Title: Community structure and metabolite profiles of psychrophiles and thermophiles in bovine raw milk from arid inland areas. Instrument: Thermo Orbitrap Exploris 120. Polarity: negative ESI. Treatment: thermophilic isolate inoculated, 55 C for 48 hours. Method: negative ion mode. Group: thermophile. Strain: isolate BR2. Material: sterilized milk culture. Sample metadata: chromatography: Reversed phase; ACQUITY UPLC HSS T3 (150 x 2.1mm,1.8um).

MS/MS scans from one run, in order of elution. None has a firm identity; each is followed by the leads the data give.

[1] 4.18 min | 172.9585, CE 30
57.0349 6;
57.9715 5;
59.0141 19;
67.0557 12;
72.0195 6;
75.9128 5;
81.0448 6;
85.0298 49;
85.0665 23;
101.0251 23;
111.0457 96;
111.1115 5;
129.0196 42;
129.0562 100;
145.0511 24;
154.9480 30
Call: Mass differences fit H2O to 154.9480. No formula scored well. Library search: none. The spectrum may be mixed.

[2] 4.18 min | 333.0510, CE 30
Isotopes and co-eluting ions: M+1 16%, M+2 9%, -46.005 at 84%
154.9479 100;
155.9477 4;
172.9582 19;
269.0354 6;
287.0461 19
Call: Reads as inorganic or metal-containing ion.

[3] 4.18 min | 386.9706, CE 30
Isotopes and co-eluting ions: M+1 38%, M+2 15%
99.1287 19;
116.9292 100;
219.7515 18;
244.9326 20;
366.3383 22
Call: Reads as inorganic or metal-containing ion.

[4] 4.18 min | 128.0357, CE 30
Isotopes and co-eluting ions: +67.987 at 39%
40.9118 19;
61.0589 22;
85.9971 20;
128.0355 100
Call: The ion is C5H6NO3-.

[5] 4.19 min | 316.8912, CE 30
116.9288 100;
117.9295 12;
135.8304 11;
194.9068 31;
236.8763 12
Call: Reads as inorganic or metal-containing ion.

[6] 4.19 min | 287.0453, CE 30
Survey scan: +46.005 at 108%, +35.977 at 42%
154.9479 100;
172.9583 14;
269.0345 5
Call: Reads as inorganic or metal-containing ion.

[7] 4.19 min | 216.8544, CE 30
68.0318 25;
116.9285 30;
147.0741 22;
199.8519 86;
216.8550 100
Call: Reads as inorganic or metal-containing ion.

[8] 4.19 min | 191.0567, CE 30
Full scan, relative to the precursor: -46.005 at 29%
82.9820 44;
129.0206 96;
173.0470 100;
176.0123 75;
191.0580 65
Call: The ion is C7H11O6-. This scan alone may not settle the call.
Fragment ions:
  191.0580: C7H11O6- precursor
  173.0470: C7H9O5- loss of H2O
  129.0206: C5H5O4- loss of C2H6O2

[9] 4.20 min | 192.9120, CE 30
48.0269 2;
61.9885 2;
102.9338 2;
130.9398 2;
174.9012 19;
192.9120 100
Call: Reads as inorganic or metal-containing ion.

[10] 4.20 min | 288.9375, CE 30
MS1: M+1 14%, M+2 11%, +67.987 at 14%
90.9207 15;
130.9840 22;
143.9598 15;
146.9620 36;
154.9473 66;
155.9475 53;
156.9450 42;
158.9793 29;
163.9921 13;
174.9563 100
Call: Reads as inorganic or metal-containing ion.

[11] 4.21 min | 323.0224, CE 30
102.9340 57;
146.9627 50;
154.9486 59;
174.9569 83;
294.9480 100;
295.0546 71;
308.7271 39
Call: Reads as inorganic or metal-containing ion.

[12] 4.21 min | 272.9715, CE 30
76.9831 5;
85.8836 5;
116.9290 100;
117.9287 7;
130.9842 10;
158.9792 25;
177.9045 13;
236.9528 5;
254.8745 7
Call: Reads as inorganic or metal-containing ion. The spectrum may be mixed.

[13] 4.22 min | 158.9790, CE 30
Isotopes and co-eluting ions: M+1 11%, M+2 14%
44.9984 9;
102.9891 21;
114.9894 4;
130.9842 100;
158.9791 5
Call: Reads as magnesium adduct ion (MgC3H3O6-).

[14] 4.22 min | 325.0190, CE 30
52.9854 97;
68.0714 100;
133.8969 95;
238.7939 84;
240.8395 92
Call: Reads as inorganic or metal-containing ion. The spectrum may be mixed.

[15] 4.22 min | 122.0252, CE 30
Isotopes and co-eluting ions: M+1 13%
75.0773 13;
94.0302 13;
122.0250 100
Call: The ion is C6H4NO2-. This scan alone may not settle the call.

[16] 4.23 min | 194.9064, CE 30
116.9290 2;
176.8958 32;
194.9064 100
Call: Reads as inorganic or metal-containing ion.

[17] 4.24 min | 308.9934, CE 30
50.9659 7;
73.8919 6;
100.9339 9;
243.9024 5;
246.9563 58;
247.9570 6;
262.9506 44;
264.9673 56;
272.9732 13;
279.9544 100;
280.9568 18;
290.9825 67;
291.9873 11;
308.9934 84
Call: Reads as inorganic or metal-containing ion.

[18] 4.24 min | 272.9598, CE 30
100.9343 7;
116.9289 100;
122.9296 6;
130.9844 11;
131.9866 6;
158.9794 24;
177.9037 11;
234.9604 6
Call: Reads as inorganic or metal-containing ion. The spectrum may be mixed.

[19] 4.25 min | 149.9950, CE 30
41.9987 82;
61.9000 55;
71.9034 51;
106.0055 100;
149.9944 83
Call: Tentative composition C5N3O3-.

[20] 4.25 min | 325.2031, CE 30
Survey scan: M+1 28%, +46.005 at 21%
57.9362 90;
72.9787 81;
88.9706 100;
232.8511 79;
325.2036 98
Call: Tentative composition C18H29O5-. Some main peaks are unassigned, so the spectrum may be mixed.

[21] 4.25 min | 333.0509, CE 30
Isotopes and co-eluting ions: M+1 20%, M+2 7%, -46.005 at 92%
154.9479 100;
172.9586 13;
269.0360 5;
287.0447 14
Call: Reads as inorganic or metal-containing ion.

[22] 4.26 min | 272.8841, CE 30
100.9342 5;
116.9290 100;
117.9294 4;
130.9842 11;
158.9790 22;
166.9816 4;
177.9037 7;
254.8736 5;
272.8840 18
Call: Reads as inorganic or metal-containing ion.
